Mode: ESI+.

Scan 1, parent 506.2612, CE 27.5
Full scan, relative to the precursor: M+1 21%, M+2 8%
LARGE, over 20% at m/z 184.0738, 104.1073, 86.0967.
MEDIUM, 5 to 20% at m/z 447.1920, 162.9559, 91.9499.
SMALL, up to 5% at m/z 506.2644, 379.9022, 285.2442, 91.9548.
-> Tentatively the lipid LPC 14:0 (C22H46NO7P, [M+K]+). RT 2.2 min.
Annotated peaks: m/z 86.0967 C5H12N+; m/z 104.1073 C5H14NO+; m/z 162.9559 C2H5KO4P+; m/z 285.2442 C17H33O3+; m/z 447.1920 C19H37KO7P+ (C3H9N lost); m/z 506.2644 precursor

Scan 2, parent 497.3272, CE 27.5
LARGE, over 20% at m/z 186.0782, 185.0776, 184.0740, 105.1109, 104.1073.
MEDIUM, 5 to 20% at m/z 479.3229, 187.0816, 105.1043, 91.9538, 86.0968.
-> By mass alone: 104.1073 C5H14NO+, 86.0968 C5H12N+. Often a marker: 104.1073 (choline); isomers are possible. Formula: undetermined. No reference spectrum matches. RT 2.5 min.

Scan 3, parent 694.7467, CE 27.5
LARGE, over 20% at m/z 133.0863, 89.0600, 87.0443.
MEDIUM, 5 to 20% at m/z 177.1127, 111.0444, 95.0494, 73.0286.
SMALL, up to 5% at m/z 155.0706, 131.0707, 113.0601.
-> By mass alone: 89.0600 C4H9O2+, 87.0443 C4H7O2+, 73.0286 C3H5O2+. Often a marker: 89.0600 (polyethylene glycol unit); isomers are possible. Formula: undetermined. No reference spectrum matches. The spectrum may be mixed. RT 1.2 min.

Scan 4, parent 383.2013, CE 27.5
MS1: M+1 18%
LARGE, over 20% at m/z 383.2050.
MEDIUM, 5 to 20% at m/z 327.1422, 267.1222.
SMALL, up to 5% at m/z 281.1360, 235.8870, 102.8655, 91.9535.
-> [M+Na]+ of C18H32O7, probably Tributyl citrate, CCCCOC(=O)CC(O)(CC(=O)OCCCC)C(=O)OCCCC. Likely class: Carboxylic acids and derivatives. RT 2.2 min.
Candidates for C18H32O7 [M+Na]+, with the chance of each: Tributyl citrate, CCCCOC(=O)CC(O)(CC(=O)OCCCC)C(=O)OCCCC, p=84%; tris(2-methylpropyl) 2-hydroxypropane-1,2,3-tricarboxylate, CC(C)COC(=O)CC(O)(CC(=O)OCC(C)C)C(=O)OCC(C)C, p=6%; none of these, p=10%
Annotated peaks: m/z 267.1222 C12H20NaO5+; m/z 281.1360 C13H22NaO5+; m/z 327.1422 C14H24NaO7+ (C4H8 lost); m/z 383.2050 precursor

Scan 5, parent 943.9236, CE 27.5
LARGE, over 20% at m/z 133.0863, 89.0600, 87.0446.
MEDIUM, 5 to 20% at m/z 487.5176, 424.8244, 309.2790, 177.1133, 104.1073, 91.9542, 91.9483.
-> By mass alone: 104.1073 C5H14NO+, 89.0600 C4H9O2+, 87.0446 C4H7O2+. Often a marker: 89.0600 (polyethylene glycol unit); isomers are possible. Formula: undetermined. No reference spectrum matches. The spectrum may be mixed. RT 2.5 min.

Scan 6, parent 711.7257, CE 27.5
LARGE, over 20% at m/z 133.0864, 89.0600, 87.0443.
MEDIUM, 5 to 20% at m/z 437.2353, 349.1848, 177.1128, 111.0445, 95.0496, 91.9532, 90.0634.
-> By mass alone: 89.0600 C4H9O2+, 87.0443 C4H7O2+. Often a marker: 89.0600 (polyethylene glycol unit); isomers are possible. Formula: undetermined. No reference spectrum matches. RT 1.3 min.

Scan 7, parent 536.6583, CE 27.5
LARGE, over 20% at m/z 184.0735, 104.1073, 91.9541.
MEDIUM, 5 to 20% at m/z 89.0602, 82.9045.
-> By mass alone: 104.1073 C5H14NO+, 89.0602 C4H9O2+. Often a marker: 104.1073 (choline), 89.0602 (polyethylene glycol unit); isomers are possible. Formula: undetermined. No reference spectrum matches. RT 1.5 min.

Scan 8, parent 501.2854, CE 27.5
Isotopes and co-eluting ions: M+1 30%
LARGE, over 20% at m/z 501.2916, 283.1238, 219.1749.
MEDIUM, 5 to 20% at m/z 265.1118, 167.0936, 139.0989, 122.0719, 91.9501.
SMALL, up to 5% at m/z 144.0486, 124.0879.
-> Candidate ion formulas, none certain: C30H37N4O3+ 0.13. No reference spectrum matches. RT 1.7 min.

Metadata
Mass spectrometer: Thermo Q Exactive Orbitrap
Run type: pooled QC
Sample: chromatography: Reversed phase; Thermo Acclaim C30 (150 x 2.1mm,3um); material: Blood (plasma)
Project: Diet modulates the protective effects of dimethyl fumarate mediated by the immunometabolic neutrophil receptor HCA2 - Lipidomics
